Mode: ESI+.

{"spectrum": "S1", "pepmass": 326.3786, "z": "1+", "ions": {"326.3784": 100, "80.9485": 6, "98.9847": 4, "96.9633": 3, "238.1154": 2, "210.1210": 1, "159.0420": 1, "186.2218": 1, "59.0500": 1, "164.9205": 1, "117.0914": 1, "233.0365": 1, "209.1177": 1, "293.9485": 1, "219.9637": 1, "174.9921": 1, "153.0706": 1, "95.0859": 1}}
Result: Best ion formula, uncertain: C22H48N+. Observed at 1.3 min. Collision energy 27.5.

{"spectrum": "S2", "pepmass": 516.4271, "z": "1+", "ions": {"355.2845": 100, "127.1120": [60, "C8H15O+"], "327.2536": [51, "C19H35O4+"], "57.0707": [45, "C4H9+"], "65.9967": 31, "109.1017": [20, "C8H13+"], "145.1226": [18, "C8H17O2+"], "95.0860": [15, "C7H11+"], "96.9635": 13, "80.9484": 13, "155.1431": [13, "C10H19O+"], "71.0862": [12, "C5H11+"], "81.0705": [9, "C6H9+"], "85.1018": [9, "C6H13+"], "89.0603": 5, "67.0550": [5, "C5H7+"], "451.6864": 5, "173.1535": [5, "C10H21O2+"]}}
Result: The ion is C29H58NO6+. Class: Glycerolipids. Confidence 1.00. Observed at 1.3 min. Collision energy 27.5.

{"spectrum": "S3", "pepmass": 464.3594, "z": "1+", "ions": {"135.1170": 100, "89.0603": 56, "133.0862": 53, "239.1492": [40, "C10H23O6+"], "121.1014": 24, "95.0861": [23, "C7H11+"], "191.1798": [21, "C14H23+"], "107.0860": [19, "C8H11+"], "80.9485": 17, "109.1016": [15, "C8H13+"], "83.0861": [14, "C6H11+"], "151.0968": [13, "C6H15O4+"], "195.1230": [13, "C8H19O5+"], "153.1277": [12, "C10H17O+"], "149.1325": 11, "57.0707": [10, "C4H9+"], "69.0706": [9, "C5H9+"], "171.1382": [9, "C10H19O2+"]}}
Result: Best ion formula, uncertain: C24H50NO7+. This spectrum alone may not be enough to confirm it. Confidence 0.81. Observed at 1.4 min. Collision energy 27.5.
Chance of each structure for C24H46O7 [M+NH4]+: Tetraethylene glycol di(2-ethylhexanoate), CCCCC(CC)C(=O)OCCOCCOCCOCCOC(=O)C(CC)CCCC: 0.48 | 2-[2-[2-(2-octanoyloxyethoxy)ethoxy]ethoxy]ethyl octanoate, CCCCCCCC(=O)OCCOCCOCCOCCOC(=O)CCCCCCC: 0.03 | not listed: 0.49

{"spectrum": "S4", "pepmass": 267.1960, "ions": {"98.9847": 100, "221.1175": 49, "249.1852": [36, "C16H25O2+ (H2O lost)"], "193.1228": [35, "C12H17O2+ (C4H10O lost)"], "159.0417": 25, "133.1014": [22, "C10H13+"], "57.0707": [20, "C4H9+"], "95.0861": [20, "C7H11+"], "267.1958": [17, "precursor"], "109.1016": [15, "C8H13+"], "81.0705": [14, "C6H9+"], "165.0550": 13, "231.1747": [12, "C16H23O+ (2 H2O lost)"], "96.9646": 12, "189.1642": [11, "C14H21+ (C2H6O3 lost)"], "71.0862": [11, "C5H11+"], "121.1016": 10, "147.1171": [10, "C11H15+"]}}
Result: Best ion formula, uncertain: C16H27O3+. Confidence 0.82. Observed at 1.4 min. Collision energy 27.5.

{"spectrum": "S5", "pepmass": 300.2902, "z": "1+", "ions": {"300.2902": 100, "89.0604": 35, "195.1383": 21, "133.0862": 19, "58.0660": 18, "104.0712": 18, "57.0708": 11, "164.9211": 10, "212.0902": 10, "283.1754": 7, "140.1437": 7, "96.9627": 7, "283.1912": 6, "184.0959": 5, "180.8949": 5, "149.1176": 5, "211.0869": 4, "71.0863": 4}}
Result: The ion is C18H38NO2+. The spectrum may be mixed. Observed at 1.4 min. Collision energy 27.5.

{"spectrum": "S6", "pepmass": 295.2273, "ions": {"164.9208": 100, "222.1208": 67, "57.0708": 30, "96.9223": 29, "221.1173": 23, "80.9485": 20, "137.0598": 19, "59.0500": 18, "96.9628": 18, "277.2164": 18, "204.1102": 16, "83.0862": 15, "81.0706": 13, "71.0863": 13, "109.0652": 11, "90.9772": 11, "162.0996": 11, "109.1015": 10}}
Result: Ion C18H31O3+, likely [M+H]+ of C18H30O3; structure open. Much of the strong signal is not assigned to this ion. The spectrum may be mixed. Observed at 1.4 min. Collision energy 27.5.

{"spectrum": "S7", "pepmass": 654.3333, "z": "1+", "ions": {"581.2437": [100, "C29H43O8P2+ (C4H11N lost)"], "525.1807": [32, "C25H35O8P2+"], "637.3082": [22, "C33H51O8P2+ (NH3 lost)"], "339.2900": [22, "C21H39O3+"], "95.0861": [10, "C7H11+"], "393.0870": [9, "C15H23O8P2+"], "83.0861": [7, "C6H11+"], "57.0707": [7, "C4H9+"], "109.1016": [7, "C8H13+"], "337.2738": 6, "80.9484": 6, "96.9648": 6, "81.0705": [6, "C6H9+"], "69.0705": [6, "C5H9+"], "133.0861": 6, "135.1170": 5, "355.2840": 4, "641.3006": 4}}
Result: Best ion formula, uncertain: C33H54NO8P2+. This spectrum alone may not be enough to confirm it. Confidence 0.64. Observed at 1.4 min. Collision energy 27.5.
Chance of each structure for C33H50O8P2 [M+NH4]+: CC(C)(C)c1ccc(OP2(=O)OCC3(CO2)COP(=O)(Oc2ccc(C(C)(C)C)cc2C(C)(C)C)OC3)c(C(C)(C)C)c1: 0.30 | not listed: 0.70

{"spectrum": "S8", "pepmass": 772.5432, "z": "1+", "ions": {"135.1171": 100, "133.0862": [62, "C6H13O3+"], "89.0603": [60, "C4H9O2+"], "121.1015": 21, "107.0859": [19, "C8H11+"], "191.1798": [17, "C14H23+"], "177.1124": [16, "C8H17O4+"], "149.1327": 11, "83.0862": [11, "C6H11+"], "149.1175": 9, "69.0707": [8, "C5H9+"], "93.0705": [7, "C7H9+"], "239.1494": [7, "C10H23O6+"], "109.1017": [6, "C8H13+"], "283.1750": 6, "96.9643": 6, "107.0708": [5, "C4H11O3+"], "57.0708": [4, "C4H9+"]}}
Result: Best ion formula, uncertain: C38H78NO14+. This spectrum alone may not be enough to confirm it. Confidence 0.80. Observed at 1.4 min. Collision energy 27.5.

{"spectrum": "S9", "pepmass": 297.2428, "z": "1+", "ions": {"279.2320": 100, "81.0706": [84, "C6H9+"], "95.0861": [83, "C7H11+"], "96.9644": 69, "109.1015": [68, "C8H13+"], "57.0707": [65, "C4H9+"], "180.8947": 57, "121.1015": 53, "135.1170": 50, "71.0863": [42, "C5H11+"], "98.9194": 40, "83.0862": [39, "C6H11+"], "67.0550": [36, "C5H7+"], "107.0860": [35, "C8H11+"], "69.0706": [33, "C5H9+"], "164.9209": 30, "123.1169": 30, "261.2208": 30}}
Result: The ion is C18H33O3+. Confidence 1.00. Observed at 1.4 min. Collision energy 27.5.

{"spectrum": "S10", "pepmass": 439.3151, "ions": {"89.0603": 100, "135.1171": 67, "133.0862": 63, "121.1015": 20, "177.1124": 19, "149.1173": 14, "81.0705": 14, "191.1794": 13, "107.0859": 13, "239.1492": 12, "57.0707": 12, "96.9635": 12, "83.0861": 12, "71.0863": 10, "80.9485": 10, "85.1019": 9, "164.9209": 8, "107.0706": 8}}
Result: Low-mass fragments fit 133.0862 C6H13O3+, 107.0859 C8H11+, 107.0706 C4H11O3+, 89.0603 C4H9O2+, 85.1019 C6H13+, 83.0861 C6H11+, 81.0705 C6H9+, 71.0863 C5H11+, 57.0707 C4H9+. Possible markers: 133.0862 (polyethylene glycol unit), 89.0603 (polyethylene glycol unit). Observed at 1.4 min. Collision energy 27.5.

{"spectrum": "S11", "pepmass": 383.2046, "z": "1+", "ions": {"383.2045": [100, "precursor"], "327.1417": [16, "C14H24NaO7+ (C4H8 lost)"], "267.1207": [6, "C12H20NaO5+"], "281.1364": [4, "C13H22NaO5+"], "164.9209": 4, "80.9485": 1, "207.0630": [1, "C9H12NaO4+"], "271.0795": [1, "C10H16NaO7+"], "96.9653": 1, "96.9623": 1, "225.0734": 1}}
Result: Likely Tributyl citrate, CCCCOC(=O)CC(O)(CC(=O)OCCCC)C(=O)OCCCC (C18H32O7, [M+Na]+). Class: Carboxylic acids and derivatives. Confidence 0.87. Observed at 1.4 min. Collision energy 27.5.
Chance of each structure for C18H32O7 [M+Na]+: Tributyl citrate, CCCCOC(=O)CC(O)(CC(=O)OCCCC)C(=O)OCCCC: 0.87 | tris(2-methylpropyl) 2-hydroxypropane-1,2,3-tricarboxylate, CC(C)COC(=O)CC(O)(CC(=O)OCC(C)C)C(=O)OCC(C)C: 0.06 | not listed: 0.07

{"spectrum": "S12", "pepmass": 684.4902, "z": "1+", "ions": {"135.1171": 100, "133.0862": [65, "C6H13O3+"], "89.0603": [60, "C4H9O2+"], "107.0861": [22, "C8H11+"], "121.1016": 22, "191.1797": [18, "C14H23+"], "83.0862": [17, "C6H11+"], "149.1327": 14, "177.1125": [14, "C8H17O4+"], "149.1176": 9, "109.1016": [9, "C8H13+"], "95.0861": [8, "C7H11+"], "239.1491": [8, "C10H23O6+"], "283.1756": [8, "C12H27O7+"], "195.1233": [7, "C8H19O5+"], "93.0705": [7, "C7H9+"], "69.0706": [7, "C5H9+"], "57.0707": [6, "C4H9+"]}}
Result: Ion C34H70NO12+, likely [M+NH4]+ of C34H66O12; structure open. Confidence 0.70. Observed at 1.4 min. Collision energy 27.5.
Chance of each structure for C34H66O12 [M+NH4]+: CC(C)CC(C)(C#CC(C)(CC(C)C)OCCOCCOCCOCCOCCO)OCCOCCOCCOCCOCCO: 0.35 | not listed: 0.65

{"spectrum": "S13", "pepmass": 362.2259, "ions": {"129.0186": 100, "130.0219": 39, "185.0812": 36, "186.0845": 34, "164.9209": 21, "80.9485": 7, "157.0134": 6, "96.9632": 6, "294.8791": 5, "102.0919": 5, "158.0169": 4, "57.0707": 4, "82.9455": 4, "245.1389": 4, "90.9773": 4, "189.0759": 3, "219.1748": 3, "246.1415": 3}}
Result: Likely Tributyl citrate, CCCCOC(=O)CC(O)(CC(=O)OCCCC)C(=O)OCCCC (C18H32O7, [M+H]+). Class: Carboxylic acids and derivatives. What was isolated is the M+1 isotope of that ion. Confidence 0.77. Observed at 1.5 min. Collision energy 27.5.

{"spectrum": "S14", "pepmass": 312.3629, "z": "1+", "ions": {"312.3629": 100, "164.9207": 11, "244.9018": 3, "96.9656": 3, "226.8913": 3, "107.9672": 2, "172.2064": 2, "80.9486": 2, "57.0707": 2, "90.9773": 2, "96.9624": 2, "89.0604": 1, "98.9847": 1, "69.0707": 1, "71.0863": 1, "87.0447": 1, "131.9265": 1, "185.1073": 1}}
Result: Low-mass fragments fit 172.2064 C11H26N+, 89.0604 C4H9O2+, 87.0447 C4H7O2+, 71.0863 C5H11+, 69.0707 C5H9+, 57.0707 C4H9+. Observed at 1.5 min. Collision energy 27.5.

{"spectrum": "S15", "pepmass": 552.4116, "z": "1+", "ions": {"135.1171": 100, "133.0862": [61, "C6H13O3+"], "89.0603": [57, "C4H9O2+"], "191.1797": [25, "C14H23+"], "121.1016": 21, "107.0860": [18, "C8H11+"], "195.1230": [18, "C8H19O5+"], "239.1493": [17, "C10H23O6+"], "95.0861": [17, "C7H11+"], "83.0861": [16, "C6H11+"], "177.1124": [14, "C8H17O4+"], "109.1016": [12, "C8H13+"], "149.1327": 10, "69.0706": [8, "C5H9+"], "149.1174": 7, "283.1752": 7, "93.0705": [7, "C7H9+"], "151.0966": [7, "C6H15O4+"]}}
Result: Best ion formula, uncertain: C28H58NO9+. Confidence 0.64. Observed at 1.5 min. Collision energy 27.5.

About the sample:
Source: Homo sapiens
Instrument: Thermo Q Exactive Orbitrap
This injection: clinical group: healthy; extract: hexane phase (neutral lipids); material: adipose tissue; chromatography: Reversed phase; Thermo Accucore C18 (150 x 2.1mm,2.6um); sample source: Abdominal WAT; extraction phase: HEX
Study: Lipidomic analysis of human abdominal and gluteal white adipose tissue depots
